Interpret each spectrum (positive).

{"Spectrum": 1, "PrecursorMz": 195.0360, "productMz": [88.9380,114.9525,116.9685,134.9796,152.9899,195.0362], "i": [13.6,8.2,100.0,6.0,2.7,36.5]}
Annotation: Reads as inorganic or metal-containing ion. Elutes at 522 s.

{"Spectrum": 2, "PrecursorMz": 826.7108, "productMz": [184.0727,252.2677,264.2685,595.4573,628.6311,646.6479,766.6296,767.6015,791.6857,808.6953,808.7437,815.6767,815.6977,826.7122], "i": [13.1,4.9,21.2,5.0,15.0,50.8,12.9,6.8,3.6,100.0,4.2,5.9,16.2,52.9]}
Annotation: Ion formula C49H96NO8+; adduct and structure open. This scan alone may not settle the call. Elutes at 521 s.

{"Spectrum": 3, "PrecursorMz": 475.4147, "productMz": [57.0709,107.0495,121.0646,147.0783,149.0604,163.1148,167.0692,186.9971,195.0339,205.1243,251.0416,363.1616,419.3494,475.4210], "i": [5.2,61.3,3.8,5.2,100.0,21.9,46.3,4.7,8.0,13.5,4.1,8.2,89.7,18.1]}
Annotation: Ion formula C31H55O3+; adduct and structure open. This scan alone may not settle the call. Elutes at 497 s.

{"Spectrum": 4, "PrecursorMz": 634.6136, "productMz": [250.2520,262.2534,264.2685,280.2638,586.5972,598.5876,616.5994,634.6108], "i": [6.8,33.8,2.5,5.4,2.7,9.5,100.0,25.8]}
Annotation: Ion formula C41H80NO3+; adduct and structure open. Elutes at 503 s.

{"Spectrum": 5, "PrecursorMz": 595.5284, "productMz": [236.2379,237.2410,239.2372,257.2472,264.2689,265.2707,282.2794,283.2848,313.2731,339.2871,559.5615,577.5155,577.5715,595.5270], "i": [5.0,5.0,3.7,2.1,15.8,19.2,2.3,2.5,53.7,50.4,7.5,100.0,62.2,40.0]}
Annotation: Ion formula C37H71O5+; adduct and structure open. Another ion of the same compound would help confirm this. Elutes at 482 s.

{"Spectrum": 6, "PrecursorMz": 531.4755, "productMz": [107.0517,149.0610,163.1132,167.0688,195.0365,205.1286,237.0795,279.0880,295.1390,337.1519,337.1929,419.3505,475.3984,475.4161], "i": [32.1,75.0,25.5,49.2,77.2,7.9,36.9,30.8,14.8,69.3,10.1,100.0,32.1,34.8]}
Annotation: Ion formula C35H63O3+; adduct and structure open. This scan alone may not settle the call. Elutes at 498 s.

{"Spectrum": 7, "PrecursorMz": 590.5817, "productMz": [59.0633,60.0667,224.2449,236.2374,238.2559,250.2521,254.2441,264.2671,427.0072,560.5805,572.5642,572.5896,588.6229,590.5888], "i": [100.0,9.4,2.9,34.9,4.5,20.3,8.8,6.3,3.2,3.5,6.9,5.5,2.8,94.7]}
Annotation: Best ion formula, uncertain: C39H76NO2+. This scan alone may not settle the call. Elutes at 499 s.

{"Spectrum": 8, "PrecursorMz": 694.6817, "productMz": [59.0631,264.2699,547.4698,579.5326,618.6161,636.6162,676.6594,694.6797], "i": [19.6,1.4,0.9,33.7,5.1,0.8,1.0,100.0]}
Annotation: Reads as inorganic or metal-containing ion. Elutes at 524 s.

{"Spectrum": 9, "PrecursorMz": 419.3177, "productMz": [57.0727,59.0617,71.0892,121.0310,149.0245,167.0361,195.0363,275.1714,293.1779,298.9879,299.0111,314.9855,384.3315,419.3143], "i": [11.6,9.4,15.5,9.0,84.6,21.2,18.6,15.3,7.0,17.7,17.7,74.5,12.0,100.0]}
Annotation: Ion formula C26H43O4+; adduct and structure open. This scan alone may not settle the call. Elutes at 528 s.

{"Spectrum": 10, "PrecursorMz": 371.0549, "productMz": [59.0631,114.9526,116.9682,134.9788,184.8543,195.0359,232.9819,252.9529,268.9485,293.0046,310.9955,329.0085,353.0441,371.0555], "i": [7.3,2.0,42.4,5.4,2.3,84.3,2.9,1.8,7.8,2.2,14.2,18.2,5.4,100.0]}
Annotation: Reads as metal adduct ion. Elutes at 497 s.

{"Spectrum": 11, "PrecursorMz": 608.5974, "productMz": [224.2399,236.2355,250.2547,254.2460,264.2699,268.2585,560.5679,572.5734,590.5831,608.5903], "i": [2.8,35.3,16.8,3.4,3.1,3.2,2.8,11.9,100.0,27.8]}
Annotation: Best ion formula, uncertain: C39H78NO3+. Another ion of the same compound would help confirm this. Elutes at 502 s.

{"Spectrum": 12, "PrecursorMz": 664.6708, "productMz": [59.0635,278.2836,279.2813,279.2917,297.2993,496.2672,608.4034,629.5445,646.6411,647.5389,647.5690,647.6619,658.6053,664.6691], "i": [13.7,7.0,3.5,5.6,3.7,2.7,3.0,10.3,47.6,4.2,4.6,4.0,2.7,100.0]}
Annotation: Formula candidates: C47H86N+ (score 0.09, explains 31%). Elutes at 520 s.

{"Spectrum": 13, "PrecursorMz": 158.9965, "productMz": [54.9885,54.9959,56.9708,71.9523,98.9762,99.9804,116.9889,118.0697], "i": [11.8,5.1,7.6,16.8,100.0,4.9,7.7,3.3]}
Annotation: Reads as inorganic or metal-containing ion. Elutes at 527 s.

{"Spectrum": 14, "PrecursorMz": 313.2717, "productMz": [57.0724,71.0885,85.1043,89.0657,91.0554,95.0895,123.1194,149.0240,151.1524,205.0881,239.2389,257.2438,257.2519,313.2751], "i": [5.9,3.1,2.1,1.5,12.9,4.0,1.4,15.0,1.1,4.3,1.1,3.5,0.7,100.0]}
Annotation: Best ion formula, uncertain: C19H37O3+. May be an in-source fragment. Elutes at 484 s.

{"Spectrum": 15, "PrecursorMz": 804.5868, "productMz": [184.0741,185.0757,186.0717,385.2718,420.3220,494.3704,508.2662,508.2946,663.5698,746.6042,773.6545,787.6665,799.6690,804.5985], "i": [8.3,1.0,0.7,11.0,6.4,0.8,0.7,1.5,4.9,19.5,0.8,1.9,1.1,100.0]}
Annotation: Ion formula C47H83NO7P+; adduct and structure open. Elutes at 469 s.
Peaks:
- 804.5985 precursor
- 420.3220 C22H47NO4P+
- 184.0741 C5H15NO4P+

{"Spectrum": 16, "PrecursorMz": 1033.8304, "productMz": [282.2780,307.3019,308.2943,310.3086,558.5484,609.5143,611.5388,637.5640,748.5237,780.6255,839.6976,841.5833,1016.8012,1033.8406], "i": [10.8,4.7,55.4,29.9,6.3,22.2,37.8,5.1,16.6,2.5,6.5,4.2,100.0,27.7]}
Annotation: Best ion formula, uncertain: C61H114N2O8P+. Elutes at 522 s.
Peaks:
- 1033.8406 precursor
- 1016.8012 C61H111NO8P+ (loss of NH3)
- 839.6976 C49H96N2O6P+
- 308.2943 C20H38NO+
- 307.3019 C21H39O+
- 282.2780 C18H36NO+
Possible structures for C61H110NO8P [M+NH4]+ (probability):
- CCC=CCC=CCC=CCC=CCC=CCCCCCCCCCCCCCCCCCCCCCC(=O)OCC(O)COP(=O)(O)OCCNC(=O)CCCCCCCCCC=CCCCCCC: 0.14
- CCCCC=CCCCCCCCCCCCCOCC(COP(=O)(O)OCCNC(=O)CCCCCCCCCC=CCCCCCC)OC(=O)CCCC=CCC=CCC=CCC=CCCCCC: 0.12
- other: 0.74

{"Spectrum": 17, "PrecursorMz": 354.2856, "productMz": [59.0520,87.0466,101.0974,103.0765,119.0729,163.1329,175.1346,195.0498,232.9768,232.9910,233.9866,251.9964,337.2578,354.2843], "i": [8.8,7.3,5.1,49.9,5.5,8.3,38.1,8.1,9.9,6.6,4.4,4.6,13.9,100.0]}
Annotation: Best ion formula, uncertain: C17H40NO6+. This scan alone may not settle the call. Elutes at 528 s.

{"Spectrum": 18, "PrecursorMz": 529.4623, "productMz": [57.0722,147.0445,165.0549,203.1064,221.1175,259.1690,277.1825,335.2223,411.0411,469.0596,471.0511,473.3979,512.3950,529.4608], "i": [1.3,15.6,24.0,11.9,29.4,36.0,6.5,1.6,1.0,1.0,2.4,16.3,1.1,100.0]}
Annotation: Tentatively CCCCCCCCCCCCCCCCCCOC(=O)C=Cc1cc(C(C)(C)C)c(O)c(C(C)(C)C)c1 or a related isomer (C35H60O3, [M+H]+). Elutes at 507 s.
Peaks:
- 529.4608 precursor
- 473.3979 C31H53O3+ (loss of C4H8)
- 259.1690 C17H23O2+
- 221.1175 C13H17O3+
- 203.1064 C13H15O2+
- 165.0549 C9H9O3+
- 147.0445 C9H7O2+
Possible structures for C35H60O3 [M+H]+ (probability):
- CCCCCCCCCCCCCCCCCCOC(=O)C=Cc1cc(C(C)(C)C)c(O)c(C(C)(C)C)c1: 0.67
- other: 0.33

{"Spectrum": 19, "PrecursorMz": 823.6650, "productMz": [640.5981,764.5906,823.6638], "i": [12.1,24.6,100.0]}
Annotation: Lipid SM 41:1;O2 (C46H93N2O6P, [M+Na]+); chains and positions are not fixed. Elutes at 491 s.
Peaks:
- 823.6638 precursor
- 764.5906 C43H84NNaO6P+ (loss of C3H9N)

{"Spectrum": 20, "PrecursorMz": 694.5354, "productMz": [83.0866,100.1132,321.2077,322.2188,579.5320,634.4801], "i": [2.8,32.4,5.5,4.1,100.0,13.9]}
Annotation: Ion formula C37H77NO8P+; adduct and structure open. Elutes at 483 s.

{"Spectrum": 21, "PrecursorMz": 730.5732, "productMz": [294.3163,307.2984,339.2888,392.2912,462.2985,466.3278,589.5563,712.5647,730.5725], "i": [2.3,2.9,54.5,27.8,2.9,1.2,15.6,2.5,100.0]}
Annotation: Tentatively the lipid PE O-36:2 (C41H80NO7P, [M+H]+). Elutes at 469 s.
Peaks:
- 730.5725 precursor
- 712.5647 C41H79NO6P+ (loss of H2O)
- 589.5563 C39H73O3+
- 462.2985 C23H45NO6P+
- 392.2912 C20H43NO4P+
- 339.2888 C21H39O3+
- 307.2984 C21H39O+
- 294.3163 C20H40N+

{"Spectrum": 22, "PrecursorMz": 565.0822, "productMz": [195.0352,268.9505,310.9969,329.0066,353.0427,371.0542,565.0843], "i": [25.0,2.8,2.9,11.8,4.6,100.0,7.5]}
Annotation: Formula candidates: C16H27N2O16P2+ (score 0.17, explains 100%). Elutes at 523 s.

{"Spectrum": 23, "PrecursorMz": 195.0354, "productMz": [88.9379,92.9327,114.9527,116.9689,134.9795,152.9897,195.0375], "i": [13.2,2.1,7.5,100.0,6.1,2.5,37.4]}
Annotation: Reads as inorganic or metal-containing ion. Elutes at 479 s.

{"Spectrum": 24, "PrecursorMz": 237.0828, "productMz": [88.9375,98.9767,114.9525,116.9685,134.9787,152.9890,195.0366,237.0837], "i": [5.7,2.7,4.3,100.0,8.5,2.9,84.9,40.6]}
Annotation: Likely calcium adduct ion: CaC8H21O3S+. Elutes at 518 s.

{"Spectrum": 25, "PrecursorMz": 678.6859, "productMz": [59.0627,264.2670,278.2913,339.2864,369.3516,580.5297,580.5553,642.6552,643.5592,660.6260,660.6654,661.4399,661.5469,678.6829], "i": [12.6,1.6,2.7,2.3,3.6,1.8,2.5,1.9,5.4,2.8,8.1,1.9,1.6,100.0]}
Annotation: Reads as inorganic or metal-containing ion. This scan alone may not settle the call. Elutes at 533 s.

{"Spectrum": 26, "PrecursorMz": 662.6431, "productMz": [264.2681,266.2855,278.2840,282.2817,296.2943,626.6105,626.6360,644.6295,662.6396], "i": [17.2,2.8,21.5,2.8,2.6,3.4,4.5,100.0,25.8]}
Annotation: Best ion formula, uncertain: C43H84NO3+. This scan alone may not settle the call. Elutes at 523 s.

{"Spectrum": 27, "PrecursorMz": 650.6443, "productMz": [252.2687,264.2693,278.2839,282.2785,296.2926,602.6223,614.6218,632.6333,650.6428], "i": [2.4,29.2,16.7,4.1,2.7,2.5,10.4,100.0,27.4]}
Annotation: Tentatively the lipid Cer 42:1;O2 (C42H83NO3, [M+H]+). Elutes at 533 s.
Peaks:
- 650.6428 precursor
- 632.6333 C42H82NO2+ (loss of H2O)
- 614.6218 C42H80NO+ (loss of 2 H2O)
- 282.2785 C18H36NO+
- 278.2839 C19H36N+
- 264.2693 C18H34N+

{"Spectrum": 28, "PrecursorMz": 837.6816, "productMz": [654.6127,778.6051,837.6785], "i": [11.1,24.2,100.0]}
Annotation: Probably SM 42:1;O2, C47H95N2O6P, as [M+Na]+. Elutes at 503 s.
Peaks:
- 837.6785 precursor
- 778.6051 C44H86NNaO6P+ (loss of C3H9N)

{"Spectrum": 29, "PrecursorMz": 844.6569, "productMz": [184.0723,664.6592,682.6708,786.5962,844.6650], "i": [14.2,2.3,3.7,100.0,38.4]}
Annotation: Best ion formula, uncertain: C48H93NO8P+. What was isolated is the M+2 isotope of that ion. Elutes at 504 s.

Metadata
Species: Homo sapiens
Material: fasted plasma
Method: positive mode QTOF
Clinical group: healthy control
Dataset: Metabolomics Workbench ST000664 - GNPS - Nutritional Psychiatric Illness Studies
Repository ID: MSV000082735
